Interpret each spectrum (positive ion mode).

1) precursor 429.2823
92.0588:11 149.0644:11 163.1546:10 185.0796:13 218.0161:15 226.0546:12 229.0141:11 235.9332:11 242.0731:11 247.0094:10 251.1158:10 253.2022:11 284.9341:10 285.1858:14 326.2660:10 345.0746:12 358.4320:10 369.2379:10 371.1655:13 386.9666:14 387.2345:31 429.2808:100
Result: Mass differences fit C3H6 to 387.2345. Low-mass fragments fit 163.1546 C6H19N4O+. Formula: undetermined. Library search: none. Elutes at 343 s.

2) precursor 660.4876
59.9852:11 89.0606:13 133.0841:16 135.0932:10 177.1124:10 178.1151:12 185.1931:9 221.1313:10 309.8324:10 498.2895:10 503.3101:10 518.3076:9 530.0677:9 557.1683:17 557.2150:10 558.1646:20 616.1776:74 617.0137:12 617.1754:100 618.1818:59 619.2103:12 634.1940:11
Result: Ion formula probably C32H70NO12+. Some main peaks are unassigned, so the spectrum may be mixed. Elutes at 408 s.

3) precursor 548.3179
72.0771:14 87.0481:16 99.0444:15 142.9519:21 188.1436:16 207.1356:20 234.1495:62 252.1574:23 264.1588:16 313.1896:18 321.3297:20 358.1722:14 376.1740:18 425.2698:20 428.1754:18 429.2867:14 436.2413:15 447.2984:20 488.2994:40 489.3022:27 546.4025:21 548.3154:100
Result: Mass differences fit C2H4O2 to 488.2994. Low-mass fragments fit 99.0444 C5H7O2+. Formula: undetermined. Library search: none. Elutes at 479 s.

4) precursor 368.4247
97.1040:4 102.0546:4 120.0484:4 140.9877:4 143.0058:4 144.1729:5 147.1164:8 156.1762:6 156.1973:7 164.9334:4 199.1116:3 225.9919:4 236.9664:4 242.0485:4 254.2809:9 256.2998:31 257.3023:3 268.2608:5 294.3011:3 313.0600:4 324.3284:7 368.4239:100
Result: C25H54N+; most likely C25H54N as [M]+. No structure assigned. Elutes at 494 s.

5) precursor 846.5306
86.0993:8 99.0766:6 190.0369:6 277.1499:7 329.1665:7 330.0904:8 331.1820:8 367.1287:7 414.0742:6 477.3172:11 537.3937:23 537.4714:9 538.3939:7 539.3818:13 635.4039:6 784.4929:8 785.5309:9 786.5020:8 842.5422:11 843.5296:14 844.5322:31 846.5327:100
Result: Formula: undetermined. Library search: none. Elutes at 586 s.

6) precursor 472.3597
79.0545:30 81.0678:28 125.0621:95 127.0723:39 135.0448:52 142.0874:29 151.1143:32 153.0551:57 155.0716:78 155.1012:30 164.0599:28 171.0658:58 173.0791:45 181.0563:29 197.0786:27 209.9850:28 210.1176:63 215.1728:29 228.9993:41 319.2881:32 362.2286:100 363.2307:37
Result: Low-mass fragments fit 153.0551 C8H9O3+, 79.0545 C6H7+. Formula: undetermined. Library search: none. Elutes at 591 s.

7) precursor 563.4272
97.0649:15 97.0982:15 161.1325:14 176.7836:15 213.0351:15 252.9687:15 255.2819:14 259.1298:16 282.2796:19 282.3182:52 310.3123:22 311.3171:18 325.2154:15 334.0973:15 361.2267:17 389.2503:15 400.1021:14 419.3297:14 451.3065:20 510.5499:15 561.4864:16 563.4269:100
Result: Low-mass fragments fit 161.1325 C12H17+. Formula: undetermined. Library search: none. Elutes at 704 s.

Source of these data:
Source: Mus musculus
Acquired on: maXis
Sex: female
Method: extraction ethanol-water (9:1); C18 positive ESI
Extract: ethanol-water (9:1)
Health: healthy
Genotype: germ free
Dataset: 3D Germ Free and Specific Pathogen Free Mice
